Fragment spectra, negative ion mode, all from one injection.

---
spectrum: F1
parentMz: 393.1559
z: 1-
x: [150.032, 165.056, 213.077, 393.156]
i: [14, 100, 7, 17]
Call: Fragments: 213.077 C10H13O5-, 165.056 C9H9O3-. Ion C20H25O8-, likely [M-H]- of C20H26O8; structure open. Confidence 0.78. Elutes at 386 s. Collision energy 30.

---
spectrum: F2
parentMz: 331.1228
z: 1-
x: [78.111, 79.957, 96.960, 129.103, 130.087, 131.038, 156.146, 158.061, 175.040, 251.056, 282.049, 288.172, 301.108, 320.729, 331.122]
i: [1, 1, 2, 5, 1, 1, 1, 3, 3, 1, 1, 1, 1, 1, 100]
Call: Candidate ion formulas, none certain: C17H20N2O3P- 0.22. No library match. Elutes at 398 s. Collision energy 30.

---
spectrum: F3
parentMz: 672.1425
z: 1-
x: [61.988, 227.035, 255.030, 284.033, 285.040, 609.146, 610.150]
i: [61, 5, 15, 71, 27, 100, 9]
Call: Candidate ion formulas, none certain: C38H27NO9P- 0.37. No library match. Elutes at 399 s. Collision energy 30.

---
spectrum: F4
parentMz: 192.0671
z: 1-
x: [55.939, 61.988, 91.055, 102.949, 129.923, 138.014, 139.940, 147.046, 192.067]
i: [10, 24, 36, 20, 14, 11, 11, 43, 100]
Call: Mass differences fit CH3NO to 147.046. Candidate ion formulas, none certain: C10H10NO3- 0.92. Under C10H10NO3-: assigned ions: 147.046 C9H7O2-, 91.055 C7H7-. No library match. Elutes at 410 s. Collision energy 30.

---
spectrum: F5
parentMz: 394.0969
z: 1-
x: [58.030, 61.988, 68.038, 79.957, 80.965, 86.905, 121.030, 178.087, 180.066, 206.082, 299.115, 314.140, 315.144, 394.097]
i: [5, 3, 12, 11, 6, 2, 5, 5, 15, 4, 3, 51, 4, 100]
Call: Mass differences fit SO3 to 314.140. Candidate ion formulas, none certain: C18H20NO7S- 0.77. The first would be C18H21NO7S as [M-H]-. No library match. Elutes at 424 s. Collision energy 30.

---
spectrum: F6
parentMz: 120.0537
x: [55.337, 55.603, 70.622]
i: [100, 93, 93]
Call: Tentative composition C8H7O-. What was isolated is the M+1 isotope of that ion. Elutes at 425 s. Collision energy 30.

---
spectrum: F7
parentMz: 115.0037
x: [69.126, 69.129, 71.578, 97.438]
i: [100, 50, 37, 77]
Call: Tentative composition C4H3O4-. May be an in-source fragment. Much of the strong signal is not assigned to this ion. Elutes at 426 s. Collision energy 30.

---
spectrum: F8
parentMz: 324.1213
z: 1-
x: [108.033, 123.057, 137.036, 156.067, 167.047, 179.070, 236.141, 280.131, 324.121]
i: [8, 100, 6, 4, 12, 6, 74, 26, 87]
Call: Mass differences fit CO2 to 280.131. Main product ions: 280.131 C13H18N3O4-, 236.141 C12H18N3O2-, 167.047 C7H7N2O3-, 123.057 C6H7N2O-. Ion C14H18N3O6-, likely [M-H]- of C14H19N3O6; structure open. Likely class: Carboxylic acids and derivatives. Confidence 0.83. Elutes at 465 s. Collision energy 30.

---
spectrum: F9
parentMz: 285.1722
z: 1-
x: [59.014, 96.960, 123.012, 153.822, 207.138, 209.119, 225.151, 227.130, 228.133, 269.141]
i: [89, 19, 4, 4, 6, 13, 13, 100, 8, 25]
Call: Tentative composition C15H25O5-. A better scan would help confirm this. Confidence 0.77. The spectrum may be mixed. Elutes at 474 s. Collision energy 30.

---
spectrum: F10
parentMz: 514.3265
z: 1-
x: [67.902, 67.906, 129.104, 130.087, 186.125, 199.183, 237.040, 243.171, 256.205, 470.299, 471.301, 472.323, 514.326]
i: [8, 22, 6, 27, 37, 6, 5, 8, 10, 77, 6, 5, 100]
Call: Formula: undetermined. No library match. Elutes at 478 s. Collision energy 30.

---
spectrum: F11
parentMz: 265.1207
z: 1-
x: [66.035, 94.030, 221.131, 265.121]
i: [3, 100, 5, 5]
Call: Candidate ion formulas, none certain: C13H17N2O4- 0.41. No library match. Elutes at 483 s. Collision energy 30.

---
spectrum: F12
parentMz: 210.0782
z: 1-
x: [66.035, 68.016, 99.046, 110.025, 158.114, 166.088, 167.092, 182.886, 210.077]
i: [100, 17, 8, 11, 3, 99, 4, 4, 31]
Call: Mass differences fit CO2 to 166.088. Main product ions: 166.088 C9H12NO2-, 110.025 C5H4NO2-, 99.046 C5H7O2-, 66.035 C4H4N-. Tentative composition C10H12NO4-. Confidence 0.83. Elutes at 492 s. Collision energy 30.

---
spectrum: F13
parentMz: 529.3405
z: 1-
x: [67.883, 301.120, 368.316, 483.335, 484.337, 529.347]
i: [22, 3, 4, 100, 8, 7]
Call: Mass differences fit CH2O2 to 483.335. Tentative composition C28H49O9-. A better scan would help confirm this. Confidence 0.90. Elutes at 495 s. Collision energy 30.

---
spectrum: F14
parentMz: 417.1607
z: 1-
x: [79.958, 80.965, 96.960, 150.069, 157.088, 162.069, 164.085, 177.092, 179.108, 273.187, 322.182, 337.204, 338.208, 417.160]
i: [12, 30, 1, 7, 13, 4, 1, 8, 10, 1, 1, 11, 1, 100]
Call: Mass differences fit SO3 to 337.204. Assigned ions: 337.204 C19H29O5-, 179.108 C11H15O2-, 157.088 C8H13O3-, 80.965 HO3S-. Ion C19H29O8S-, likely [M-H]- of C19H30O8S; structure open. Confidence 0.89. Elutes at 505 s. Collision energy 30.

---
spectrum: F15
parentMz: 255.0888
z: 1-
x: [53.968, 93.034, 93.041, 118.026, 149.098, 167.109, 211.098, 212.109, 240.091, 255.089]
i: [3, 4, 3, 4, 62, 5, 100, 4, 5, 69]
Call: Mass differences fit CO2 to 211.098. Fragment formulas: 211.098 C11H15O4-, 149.098 C10H13O-, 93.034 C6H5O-. Tentative composition C12H15O6-. Confidence 0.66. Elutes at 516 s. Collision energy 30.
Ranked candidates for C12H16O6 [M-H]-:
Threo-Telfairic acid, CCC(=CC=CC(C(=O)O)C(C)C(=O)O)C(=O)O 0.04
Paralactonic acid D, CC1C=C(CCC(=O)O)C(=O)OC1CCC(=O)O 0.04
CCC(O)c1oc(CCC(=O)O)c(C(=O)O)c1C 0.04
something else 0.88

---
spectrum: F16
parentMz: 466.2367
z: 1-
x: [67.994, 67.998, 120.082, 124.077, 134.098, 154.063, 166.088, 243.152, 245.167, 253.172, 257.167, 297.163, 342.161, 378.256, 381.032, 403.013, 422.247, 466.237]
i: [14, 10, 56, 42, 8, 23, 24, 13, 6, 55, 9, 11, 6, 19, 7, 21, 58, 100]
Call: Mass differences fit CO2 to 422.247. Ion C26H32N3O5-, likely [M-H]- of C26H33N3O5; structure open. Confidence 0.94. Elutes at 525 s. Collision energy 30.

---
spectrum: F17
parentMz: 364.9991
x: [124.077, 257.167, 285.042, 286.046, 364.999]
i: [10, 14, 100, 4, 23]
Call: Mass differences fit SO3 to 285.042. Ion C15H9O9S-, likely [M-H]- of C15H10O9S; structure open. A better scan would help confirm this. Confidence 0.83. The spectrum may be mixed. Elutes at 526 s. Collision energy 30.
Ranked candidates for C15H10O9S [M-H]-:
Luteolin 7-sulfate, O=c1cc(-c2ccc(O)c(O)c2)oc2cc(OS(=O)(=O)O)cc(O)c12 0.35
Kaempferol 7-O-sulfate, O=c1c(O)c(-c2ccc(O)cc2)oc2cc(OS(=O)(=O)O)cc(O)c12 0.06
Luteolin 4'-sulfate, O=c1cc(-c2ccc(OS(=O)(=O)O)c(O)c2)oc2cc(O)cc(O)c12 0.06
Kaempferol 3-O-sulfate, O=c1c(OS(=O)(=O)O)c(-c2ccc(O)cc2)oc2cc(O)cc(O)c12 0.05
Luteolin 3'-sulfate, O=c1cc(-c2ccc(O)c(OS(=O)(=O)O)c2)oc2cc(O)cc(O)c12 0.05
something else 0.43

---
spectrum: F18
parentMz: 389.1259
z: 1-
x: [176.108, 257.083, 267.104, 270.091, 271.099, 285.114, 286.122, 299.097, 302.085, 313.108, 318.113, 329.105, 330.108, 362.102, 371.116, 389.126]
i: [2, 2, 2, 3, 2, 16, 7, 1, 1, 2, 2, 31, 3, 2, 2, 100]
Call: Mass differences fit C2H4O2 to 329.105. Ion formula C20H21O8-; adduct and structure open. Elutes at 532 s. Collision energy 30.

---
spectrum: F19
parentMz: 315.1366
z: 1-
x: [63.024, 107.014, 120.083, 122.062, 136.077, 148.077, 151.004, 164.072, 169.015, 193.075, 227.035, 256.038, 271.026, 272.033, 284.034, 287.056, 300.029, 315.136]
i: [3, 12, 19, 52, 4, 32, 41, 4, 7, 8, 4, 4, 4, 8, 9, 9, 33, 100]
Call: Ion C17H19N2O4-, likely [M-H]- of C17H20N2O4; structure open. A better scan would help confirm this. Confidence 0.76. Elutes at 534 s. Collision energy 30.

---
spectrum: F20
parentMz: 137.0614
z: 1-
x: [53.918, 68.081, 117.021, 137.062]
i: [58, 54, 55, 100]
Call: Tentative composition C8H9O2-. Much of the strong signal is not assigned to this ion. Elutes at 539 s. Collision energy 30.

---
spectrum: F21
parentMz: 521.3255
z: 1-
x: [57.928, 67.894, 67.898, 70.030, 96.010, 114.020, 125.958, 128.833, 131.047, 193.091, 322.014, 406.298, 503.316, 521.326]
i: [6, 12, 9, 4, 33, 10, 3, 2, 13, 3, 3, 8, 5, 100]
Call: Formula: undetermined. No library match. Elutes at 548 s. Collision energy 30.

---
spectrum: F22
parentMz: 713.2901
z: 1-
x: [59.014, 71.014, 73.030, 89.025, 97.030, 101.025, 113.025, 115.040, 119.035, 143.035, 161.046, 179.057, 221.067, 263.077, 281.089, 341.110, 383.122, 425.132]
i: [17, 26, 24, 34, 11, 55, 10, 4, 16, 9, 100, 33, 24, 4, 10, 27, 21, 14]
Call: Candidate ion formulas, none certain: C41H46O9P- 0.25; C31H45N4O15- 0.08. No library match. Elutes at 558 s. Collision energy 30.

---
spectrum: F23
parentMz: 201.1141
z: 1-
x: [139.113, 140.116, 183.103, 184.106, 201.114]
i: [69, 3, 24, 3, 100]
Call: Mass differences fit H2O to 183.103. Likely Sebacic acid, O=C(O)CCCCCCCCC(=O)O (C10H18O4, [M-H]-). Likely class: Fatty Acyls. Confidence 0.81. Elutes at 569 s. Collision energy 30.
Ranked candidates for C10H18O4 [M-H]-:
Sebacic acid, O=C(O)CCCCCCCCC(=O)O 0.81
something else 0.19

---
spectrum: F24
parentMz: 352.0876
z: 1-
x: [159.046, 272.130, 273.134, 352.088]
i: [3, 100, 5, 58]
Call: Mass differences fit SO3 to 272.130. Ion C16H18NO6S-, likely [M-H]- of C16H19NO6S; structure open. Confidence 0.79. Elutes at 569 s. Collision energy 30.

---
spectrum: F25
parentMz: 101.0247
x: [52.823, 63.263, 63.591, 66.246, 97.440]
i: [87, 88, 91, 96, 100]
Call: Tentative composition C4H5O3-. May be an in-source fragment. Much of the strong signal is not assigned to this ion. Elutes at 570 s. Collision energy 30.

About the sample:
MS platform: Thermo Scientific Q Exactive Plus
Accession: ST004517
